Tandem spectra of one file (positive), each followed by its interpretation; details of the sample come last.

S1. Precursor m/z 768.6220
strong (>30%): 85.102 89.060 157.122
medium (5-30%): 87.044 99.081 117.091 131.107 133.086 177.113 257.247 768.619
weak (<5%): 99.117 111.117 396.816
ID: By mass alone: 157.122 C9H17O2+, 131.107 C7H15O2+, 117.091 C6H13O2+, 99.081 C6H11O+, 89.060 C4H9O2+, 87.044 C4H7O2+, 85.102 C6H13+. tR 8.9 min.

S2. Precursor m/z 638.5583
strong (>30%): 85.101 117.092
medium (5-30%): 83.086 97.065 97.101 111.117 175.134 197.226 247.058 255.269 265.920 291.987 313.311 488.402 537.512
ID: Likely formula C35H72O8 ([M+NH4]+, ion C35H76NO8+). tR 8.9 min.
Annotated peaks: 83.086 = C6H11+ | 85.101 = C6H13+ | 97.065 = C6H9O+ | 97.101 = C7H13+ | 111.117 = C8H15+ | 117.092 = C6H13O2+ | 175.134 = C9H19O3+ | 197.226 = C14H29+ | 255.269 = C17H35O+ | 313.311 = C20H41O2+
Structure candidates for C35H72O8 [M+NH4]+, most likely first: 18% CCCCCCCCCCCCCCOCC(C)OCC(C)OCC(C)OCC(C)OCC(C)OCC(C)OCC(C)O (in silico) | 82% other

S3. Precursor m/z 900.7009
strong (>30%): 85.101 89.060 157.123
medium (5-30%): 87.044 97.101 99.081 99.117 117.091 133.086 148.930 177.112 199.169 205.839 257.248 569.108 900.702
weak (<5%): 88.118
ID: By mass alone: 157.123 C9H17O2+, 133.086 C6H13O3+, 117.091 C6H13O2+, 99.117 C7H15+, 99.081 C6H11O+, 97.101 C7H13+, 89.060 C4H9O2+, 87.044 C4H7O2+, 85.101 C6H13+. tR 8.8 min.

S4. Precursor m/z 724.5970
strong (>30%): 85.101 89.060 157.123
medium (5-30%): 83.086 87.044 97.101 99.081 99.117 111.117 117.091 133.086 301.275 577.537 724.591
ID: By mass alone: 157.123 C9H17O2+, 133.086 C6H13O3+, 117.091 C6H13O2+, 111.117 C8H15+, 99.117 C7H15+, 99.081 C6H11O+, 97.101 C7H13+, 89.060 C4H9O2+, 87.044 C4H7O2+, 85.101 C6H13+, 83.086 C6H11+. tR 8.9 min.

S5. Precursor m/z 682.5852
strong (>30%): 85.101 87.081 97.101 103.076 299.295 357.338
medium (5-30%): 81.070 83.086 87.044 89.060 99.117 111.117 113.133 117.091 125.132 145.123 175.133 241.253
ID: Best ion formula, uncertain: C37H80NO9+. tR 8.8 min.
Annotated peaks: 81.070 = C6H9+ | 83.086 = C6H11+ | 85.101 = C6H13+ | 87.044 = C4H7O2+ | 87.081 = C5H11O+ | 97.101 = C7H13+ | 99.117 = C7H15+ | 103.076 = C5H11O2+ | 111.117 = C8H15+ | 113.133 = C8H17+ | 117.091 = C6H13O2+ | 125.132 = C9H17+ | 145.123 = C8H17O2+ | 175.133 = C9H19O3+ | 241.253 = C16H33O+ | 299.295 = C19H39O2+ | 357.338 = C22H45O3+

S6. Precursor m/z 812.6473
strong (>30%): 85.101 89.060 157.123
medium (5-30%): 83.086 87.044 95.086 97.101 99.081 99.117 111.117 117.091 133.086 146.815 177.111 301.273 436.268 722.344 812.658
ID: [M+NH4]+ of C43H86O12; a weak lead is CCCCCCCCCCCCCCCCCC(=O)OCCOCCOCCOCCOCCOCCOCCOCCOCCOCCOCCCCC or something close to it. tR 8.8 min.
Annotated peaks: 83.086 = C6H11+ | 85.101 = C6H13+ | 87.044 = C4H7O2+ | 95.086 = C7H11+ | 97.101 = C7H13+ | 99.081 = C6H11O+ | 99.117 = C7H15+ | 111.117 = C8H15+ | 117.091 = C6H13O2+ | 157.123 = C9H17O2+

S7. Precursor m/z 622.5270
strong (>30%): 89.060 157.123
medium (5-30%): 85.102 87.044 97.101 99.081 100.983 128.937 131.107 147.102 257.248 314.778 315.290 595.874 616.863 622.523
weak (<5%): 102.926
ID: Best ion formula, uncertain: C34H72NO8+. tR 8.9 min.
Annotated peaks: 85.102 = C6H13+ | 87.044 = C4H7O2+ | 97.101 = C7H13+ | 99.081 = C6H11O+ | 131.107 = C7H15O2+ | 147.102 = C7H15O3+ | 157.123 = C9H17O2+ | 257.248 = C16H33O2+ | 315.290 = C19H39O3+ | 622.523 = precursor

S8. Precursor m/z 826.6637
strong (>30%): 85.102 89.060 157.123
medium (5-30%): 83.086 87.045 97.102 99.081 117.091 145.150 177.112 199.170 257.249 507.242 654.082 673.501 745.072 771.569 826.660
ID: By mass alone: 157.123 C9H17O2+, 117.091 C6H13O2+, 99.081 C6H11O+, 97.102 C7H13+, 89.060 C4H9O2+, 87.045 C4H7O2+, 85.102 C6H13+, 83.086 C6H11+. tR 9.0 min.

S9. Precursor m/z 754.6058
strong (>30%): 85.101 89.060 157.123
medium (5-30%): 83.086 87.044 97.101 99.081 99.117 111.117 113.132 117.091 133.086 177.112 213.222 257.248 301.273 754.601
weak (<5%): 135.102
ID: Best ion formula, uncertain: C40H84NO11+. tR 8.7 min.
Annotated peaks: 83.086 = C6H11+ | 85.101 = C6H13+ | 87.044 = C4H7O2+ | 97.101 = C7H13+ | 99.081 = C6H11O+ | 99.117 = C7H15+ | 111.117 = C8H15+ | 113.132 = C8H17+ | 117.091 = C6H13O2+ | 135.102 = C6H15O3+ | 157.123 = C9H17O2+ | 213.222 = C14H29O+ | 257.248 = C16H33O2+ | 754.601 = precursor

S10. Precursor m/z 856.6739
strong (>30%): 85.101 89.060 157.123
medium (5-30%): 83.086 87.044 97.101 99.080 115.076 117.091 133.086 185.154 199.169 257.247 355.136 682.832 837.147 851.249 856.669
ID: Best ion formula, uncertain: C45H94NO13+. tR 8.8 min.
Annotated peaks: 83.086 = C6H11+ | 85.101 = C6H13+ | 87.044 = C4H7O2+ | 97.101 = C7H13+ | 99.080 = C6H11O+ | 115.076 = C6H11O2+ | 117.091 = C6H13O2+ | 157.123 = C9H17O2+ | 185.154 = C11H21O2+ | 199.169 = C12H23O2+ | 257.247 = C16H33O2+ | 856.669 = precursor

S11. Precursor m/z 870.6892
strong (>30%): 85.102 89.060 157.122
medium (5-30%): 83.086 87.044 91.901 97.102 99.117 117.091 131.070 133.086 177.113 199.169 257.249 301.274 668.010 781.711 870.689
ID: By mass alone: 157.122 C9H17O2+, 133.086 C6H13O3+, 117.091 C6H13O2+, 99.117 C7H15+, 97.102 C7H13+, 89.060 C4H9O2+, 87.044 C4H7O2+, 85.102 C6H13+, 83.086 C6H11+. tR 9.0 min.

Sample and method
Source given for the study: Homo sapiens
Instrument: Q Exactive
Preparation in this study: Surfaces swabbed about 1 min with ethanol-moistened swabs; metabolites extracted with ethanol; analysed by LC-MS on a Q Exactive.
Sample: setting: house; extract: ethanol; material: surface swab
Data set: Homechem LCMS data
Keywords: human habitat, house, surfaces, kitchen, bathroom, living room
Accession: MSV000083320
